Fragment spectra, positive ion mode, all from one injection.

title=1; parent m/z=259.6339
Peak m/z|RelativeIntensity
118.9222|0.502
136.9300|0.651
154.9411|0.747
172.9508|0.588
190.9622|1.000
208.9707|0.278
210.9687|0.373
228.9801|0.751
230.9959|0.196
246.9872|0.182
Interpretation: Reads as inorganic or metal-containing ion. Estimated probability 0.80. tR 502 s.

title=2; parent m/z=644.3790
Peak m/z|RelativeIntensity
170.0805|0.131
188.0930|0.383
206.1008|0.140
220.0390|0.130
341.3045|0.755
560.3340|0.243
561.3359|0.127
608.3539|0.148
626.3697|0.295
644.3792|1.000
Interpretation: Tentative composition C29H59NO12P+. tR 522 s.

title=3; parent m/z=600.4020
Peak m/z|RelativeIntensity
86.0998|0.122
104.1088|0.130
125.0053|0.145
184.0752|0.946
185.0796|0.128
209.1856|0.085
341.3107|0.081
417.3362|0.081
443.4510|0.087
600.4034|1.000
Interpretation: Likely the lipid LPC 24:4 or its isomer PC O-24:4 (C32H58NO7P, [M+H]+). Estimated probability 0.76. tR 556 s.
Peaks:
- 184.0752 C5H15NO4P+
- 600.4034 C32H59NO7P+ precursor

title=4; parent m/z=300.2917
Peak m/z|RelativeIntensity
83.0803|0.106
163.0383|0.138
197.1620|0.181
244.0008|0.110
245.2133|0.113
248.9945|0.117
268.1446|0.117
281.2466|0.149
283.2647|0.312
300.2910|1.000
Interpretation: Tentative composition C18H38NO2+. tR 564 s.

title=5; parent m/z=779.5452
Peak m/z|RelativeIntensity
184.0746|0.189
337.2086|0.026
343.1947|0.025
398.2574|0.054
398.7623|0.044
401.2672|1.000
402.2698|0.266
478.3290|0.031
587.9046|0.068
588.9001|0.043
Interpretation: Tentatively the lipid MG 20:4 (C23H38O4, [2M+Na]+). This ion alone may not settle the call. Estimated probability 0.62. tR 575 s.
Peaks:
- 184.0746 C9H12O4+•
- 401.2672 C23H38NaO4+

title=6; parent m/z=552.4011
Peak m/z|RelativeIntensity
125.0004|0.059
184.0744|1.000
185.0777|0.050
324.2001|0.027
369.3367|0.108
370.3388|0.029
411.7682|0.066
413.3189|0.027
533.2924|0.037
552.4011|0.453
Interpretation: Tentative composition C28H59NO7P+. Likely class: Glycerophospholipids. Estimated probability 0.60. tR 585 s.
Peaks:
- 125.0004 C2H6O4P+
- 184.0744 C5H15NO4P+
- 369.3367 C23H45O3+
- 552.4011 C28H59NO7P+ precursor

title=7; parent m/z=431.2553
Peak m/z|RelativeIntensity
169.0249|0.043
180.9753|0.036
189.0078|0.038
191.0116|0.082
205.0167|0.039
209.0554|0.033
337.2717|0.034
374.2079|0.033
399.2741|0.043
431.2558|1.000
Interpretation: Fragments with one fitting formula: 169.0249 C6H5N2O4+. tR 587 s.

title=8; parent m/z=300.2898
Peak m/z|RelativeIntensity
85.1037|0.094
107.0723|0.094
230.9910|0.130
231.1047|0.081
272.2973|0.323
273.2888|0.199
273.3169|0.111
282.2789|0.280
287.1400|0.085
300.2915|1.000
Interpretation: Ion formula C18H38NO2+; adduct and structure open. tR 587 s.

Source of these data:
Species: Mus musculus
Instrument: Bruker impact HD (Q-TOF)
Preparation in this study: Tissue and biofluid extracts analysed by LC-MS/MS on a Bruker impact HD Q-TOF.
Time: embryonic day 17.5
Treatment: poly(I:C) (maternal immune stimulation)
Material: colon
Project: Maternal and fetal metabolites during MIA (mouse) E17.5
Keywords: Microbiome, pregnancy, fetomaternal
